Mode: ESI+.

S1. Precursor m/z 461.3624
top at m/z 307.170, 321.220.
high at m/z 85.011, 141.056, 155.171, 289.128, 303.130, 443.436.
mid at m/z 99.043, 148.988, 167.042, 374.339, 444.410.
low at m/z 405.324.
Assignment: Composition C29H49O4+; not identified further. This scan alone may not settle the call. Much of the strong signal is not assigned to this ion. Retention 47.9 min.

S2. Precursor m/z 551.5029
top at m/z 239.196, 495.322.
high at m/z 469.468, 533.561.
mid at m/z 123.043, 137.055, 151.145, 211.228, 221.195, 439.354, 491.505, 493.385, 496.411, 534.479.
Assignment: Composition C35H67O4+; not identified further. This scan alone may not settle the call. Much of the strong signal is not assigned to this ion. Retention 48.0 min.

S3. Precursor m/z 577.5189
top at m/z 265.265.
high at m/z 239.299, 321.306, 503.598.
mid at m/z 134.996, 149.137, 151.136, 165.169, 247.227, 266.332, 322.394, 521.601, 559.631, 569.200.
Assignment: Best ion formula, uncertain: C37H69O4+. Retention 48.2 min.

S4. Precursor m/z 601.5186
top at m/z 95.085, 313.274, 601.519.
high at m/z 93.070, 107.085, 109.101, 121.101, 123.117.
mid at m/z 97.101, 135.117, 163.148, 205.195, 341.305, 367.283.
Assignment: Best ion formula, uncertain: C39H69O4+. Retention 48.4 min.
Annotated peaks: m/z 93.070 C7H9+; m/z 95.085 C7H11+; m/z 97.101 C7H13+; m/z 107.085 C8H11+; m/z 109.101 C8H13+; m/z 121.101 C9H13+; m/z 123.117 C9H15+; m/z 135.117 C10H15+; m/z 163.148 C12H19+; m/z 205.195 C15H25+; m/z 313.274 C19H37O3+; m/z 341.305 C21H41O3+; m/z 367.283 C22H39O4+; m/z 601.519 precursor

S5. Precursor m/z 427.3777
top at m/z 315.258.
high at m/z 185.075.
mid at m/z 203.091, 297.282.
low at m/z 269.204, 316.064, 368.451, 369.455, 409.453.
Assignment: Composition C26H51O4+; not identified further. This scan alone may not settle the call. Much of the strong signal is not assigned to this ion. Retention 48.5 min.

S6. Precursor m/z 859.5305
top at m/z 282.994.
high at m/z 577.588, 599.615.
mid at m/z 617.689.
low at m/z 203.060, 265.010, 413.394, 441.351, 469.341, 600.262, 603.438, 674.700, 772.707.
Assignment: Best ion formula, uncertain: C43H81NaO13P+. This scan alone may not settle the call. Retention 48.6 min.

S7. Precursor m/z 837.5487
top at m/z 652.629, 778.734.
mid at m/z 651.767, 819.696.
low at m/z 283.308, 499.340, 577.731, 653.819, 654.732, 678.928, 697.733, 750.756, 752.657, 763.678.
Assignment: Best ion formula, uncertain: C43H82O13P+. This ion alone may not settle the call. Much of the strong signal is not assigned to this ion. Retention 48.7 min.

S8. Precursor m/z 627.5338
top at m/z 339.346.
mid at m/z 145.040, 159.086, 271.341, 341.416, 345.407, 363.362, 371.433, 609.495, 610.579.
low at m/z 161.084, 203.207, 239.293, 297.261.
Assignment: Best ion formula, uncertain: C41H71O4+. Much of the strong signal is not assigned to this ion. Retention 48.8 min.

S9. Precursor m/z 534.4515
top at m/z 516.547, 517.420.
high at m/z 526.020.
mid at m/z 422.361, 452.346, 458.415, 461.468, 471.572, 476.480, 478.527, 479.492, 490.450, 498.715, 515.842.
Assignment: Best ion formula, uncertain: C33H60NO4+. Much of the strong signal is not assigned to this ion. Retention 48.8 min.

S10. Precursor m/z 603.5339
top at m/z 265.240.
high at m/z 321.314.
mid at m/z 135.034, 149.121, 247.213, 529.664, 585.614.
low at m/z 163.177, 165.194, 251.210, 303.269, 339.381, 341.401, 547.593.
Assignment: Best ion formula, uncertain: C39H71O4+. Retention 49.1 min.

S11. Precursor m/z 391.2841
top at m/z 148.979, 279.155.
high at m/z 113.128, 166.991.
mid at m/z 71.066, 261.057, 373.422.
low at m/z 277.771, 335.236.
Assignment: Best ion formula, uncertain: C24H39O4+. This scan alone may not settle the call. Much of the strong signal is not assigned to this ion. Retention 49.2 min.

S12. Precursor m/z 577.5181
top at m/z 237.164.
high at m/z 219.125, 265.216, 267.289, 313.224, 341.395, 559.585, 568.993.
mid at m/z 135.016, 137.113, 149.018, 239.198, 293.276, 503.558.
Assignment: Best ion formula, uncertain: C37H69O4+. Retention 49.4 min.

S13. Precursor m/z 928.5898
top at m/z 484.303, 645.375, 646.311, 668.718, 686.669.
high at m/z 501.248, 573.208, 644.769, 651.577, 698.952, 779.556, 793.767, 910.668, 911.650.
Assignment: Best ion formula, uncertain: C49H87NO13P+. Retention 49.4 min.

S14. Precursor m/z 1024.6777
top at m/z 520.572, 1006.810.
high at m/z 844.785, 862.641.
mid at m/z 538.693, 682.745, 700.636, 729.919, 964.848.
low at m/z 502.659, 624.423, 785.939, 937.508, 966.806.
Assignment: Best ion formula, uncertain: C52H98NO18+. This scan alone may not settle the call. Much of the strong signal is not assigned to this ion. Retention 49.6 min.

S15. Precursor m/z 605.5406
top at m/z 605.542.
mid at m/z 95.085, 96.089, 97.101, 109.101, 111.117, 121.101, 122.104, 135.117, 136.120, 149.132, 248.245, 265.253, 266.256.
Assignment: Fragments with one fitting formula: 149.132 C11H17+, 135.117 C10H15+, 121.101 C9H13+, 111.117 C8H15+, 109.101 C8H13+, 97.101 C7H13+, 95.085 C7H11+. No formula scored well. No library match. Retention 49.7 min.

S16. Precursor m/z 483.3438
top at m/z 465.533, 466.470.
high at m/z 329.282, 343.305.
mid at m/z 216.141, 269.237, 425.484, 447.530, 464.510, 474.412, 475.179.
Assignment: Composition C29H48NaO4+; not identified further. This ion alone may not settle the call. Retention 49.8 min.

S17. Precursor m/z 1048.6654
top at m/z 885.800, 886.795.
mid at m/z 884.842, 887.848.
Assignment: Best ion formula, uncertain: C52H97NNaO18+. What was isolated is the M+2 isotope of that ion. Retention 49.8 min.

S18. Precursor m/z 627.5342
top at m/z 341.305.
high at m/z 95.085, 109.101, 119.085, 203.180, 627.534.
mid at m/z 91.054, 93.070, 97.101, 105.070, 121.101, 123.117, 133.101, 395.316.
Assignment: Best ion formula, uncertain: C41H71O4+. Retention 49.9 min.
Annotated peaks: m/z 91.054 C7H7+; m/z 93.070 C7H9+; m/z 95.085 C7H11+; m/z 97.101 C7H13+; m/z 105.070 C8H9+; m/z 109.101 C8H13+; m/z 119.085 C9H11+; m/z 121.101 C9H13+; m/z 123.117 C9H15+; m/z 133.101 C10H13+; m/z 203.180 C15H23+; m/z 341.305 C21H41O3+; m/z 395.316 C24H43O4+; m/z 627.534 precursor

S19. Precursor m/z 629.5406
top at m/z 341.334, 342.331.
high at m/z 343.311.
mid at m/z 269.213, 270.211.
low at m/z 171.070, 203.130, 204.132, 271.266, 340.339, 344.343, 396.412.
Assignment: Best ion formula, uncertain: C41H71O4+. What was isolated is the M+2 isotope of that ion. Retention 49.9 min.

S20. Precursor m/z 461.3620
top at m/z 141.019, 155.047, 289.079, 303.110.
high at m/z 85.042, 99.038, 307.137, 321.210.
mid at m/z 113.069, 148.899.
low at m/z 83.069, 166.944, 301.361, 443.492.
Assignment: Composition C29H49O4+; not identified further. This scan alone may not settle the call. Much of the strong signal is not assigned to this ion. Retention 50.0 min.

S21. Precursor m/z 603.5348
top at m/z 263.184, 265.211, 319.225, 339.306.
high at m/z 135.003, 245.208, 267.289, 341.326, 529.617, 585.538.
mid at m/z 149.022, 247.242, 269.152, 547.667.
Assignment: Best ion formula, uncertain: C39H71O4+. Retention 50.2 min.

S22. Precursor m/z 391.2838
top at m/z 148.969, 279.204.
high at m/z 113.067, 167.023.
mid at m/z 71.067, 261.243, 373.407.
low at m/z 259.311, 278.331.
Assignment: Ion C24H39O4+, likely [M+H]+ of C24H38O4; structure open. Much of the strong signal is not assigned to this ion. Retention 50.3 min.

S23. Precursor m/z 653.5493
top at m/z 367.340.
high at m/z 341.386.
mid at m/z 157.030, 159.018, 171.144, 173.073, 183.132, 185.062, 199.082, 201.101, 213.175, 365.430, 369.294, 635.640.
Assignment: Composition C43H73O4+; not identified further. This scan alone may not settle the call. Much of the strong signal is not assigned to this ion. Retention 50.4 min.

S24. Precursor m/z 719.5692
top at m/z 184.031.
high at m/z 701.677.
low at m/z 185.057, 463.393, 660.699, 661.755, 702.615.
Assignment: Ranked ion formulas (unconfirmed): C39H80N2O7P+, score 0.14. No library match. Retention 50.4 min.

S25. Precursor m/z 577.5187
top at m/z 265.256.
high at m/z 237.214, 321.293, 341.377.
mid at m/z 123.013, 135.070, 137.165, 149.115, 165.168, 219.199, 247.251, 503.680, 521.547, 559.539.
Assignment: Best ion formula, uncertain: C37H69O4+. Retention 50.4 min.

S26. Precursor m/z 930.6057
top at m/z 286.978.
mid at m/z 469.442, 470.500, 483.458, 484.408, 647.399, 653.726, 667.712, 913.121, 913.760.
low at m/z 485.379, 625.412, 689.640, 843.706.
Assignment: Best ion formula, uncertain: C49H89NO13P+. This scan alone may not settle the call. Retention 50.5 min.

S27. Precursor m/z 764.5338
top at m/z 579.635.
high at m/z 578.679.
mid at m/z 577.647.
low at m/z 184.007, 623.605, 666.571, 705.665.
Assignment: Best ion formula, uncertain: C40H77NO10P+. What was isolated is the M+2 isotope of that ion. Retention 50.5 min.

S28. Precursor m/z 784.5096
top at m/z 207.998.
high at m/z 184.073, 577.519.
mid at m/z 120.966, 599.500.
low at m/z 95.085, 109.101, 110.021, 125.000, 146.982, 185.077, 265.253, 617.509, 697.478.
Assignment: Best ion formula, uncertain: C40H76NNaO10P+. Class: Glycerophospholipids. Retention 50.8 min.
Annotated peaks: m/z 207.998 C3H8NNaO6P+; m/z 577.519 C37H69O4+; m/z 599.500 C37H68NaO4+ (C3H8NO6P lost)

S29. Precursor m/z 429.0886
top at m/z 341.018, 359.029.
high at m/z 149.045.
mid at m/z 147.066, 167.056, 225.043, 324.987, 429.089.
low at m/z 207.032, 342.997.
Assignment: Likely siloxane background ion. Retention 50.9 min.

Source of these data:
Organism: Homo sapiens
MS platform: LTQ Orbitrap Velos
Treatment: icMERS-CoV infection
Time: 36 h
Method: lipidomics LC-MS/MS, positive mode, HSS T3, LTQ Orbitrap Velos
Material: primary lung fibroblasts
Dataset: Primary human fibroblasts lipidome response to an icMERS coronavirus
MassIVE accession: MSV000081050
